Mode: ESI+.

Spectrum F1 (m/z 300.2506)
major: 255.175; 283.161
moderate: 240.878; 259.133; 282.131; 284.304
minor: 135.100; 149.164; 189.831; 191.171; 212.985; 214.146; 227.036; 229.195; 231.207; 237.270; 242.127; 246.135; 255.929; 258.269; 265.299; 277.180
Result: Best ion formula, uncertain: C17H34NO3+. Much of the strong signal is not assigned to this ion. Observed at 437 s.

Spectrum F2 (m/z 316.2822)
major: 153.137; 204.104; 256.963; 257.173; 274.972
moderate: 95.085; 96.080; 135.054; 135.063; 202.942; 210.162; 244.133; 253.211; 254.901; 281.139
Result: Low-mass fragments fit 96.080 C6H10N+, 95.085 C7H11+. Observed at 426 s.

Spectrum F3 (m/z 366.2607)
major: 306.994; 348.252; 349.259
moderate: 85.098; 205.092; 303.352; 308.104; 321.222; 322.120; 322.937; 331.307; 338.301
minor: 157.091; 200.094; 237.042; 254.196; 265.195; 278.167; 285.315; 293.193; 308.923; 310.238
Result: Ion formula C21H36NO4+; adduct and structure open. Much of the strong signal is not assigned to this ion. Observed at 430 s.

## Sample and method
Organism or sample type: Mus musculus
Material: lung
Method: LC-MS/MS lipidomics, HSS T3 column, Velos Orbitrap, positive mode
Strain: C57BL/6J
Title: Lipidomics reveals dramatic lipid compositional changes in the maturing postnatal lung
Keywords: lipidomics, metabolomics, lung, development, proteomics
Repository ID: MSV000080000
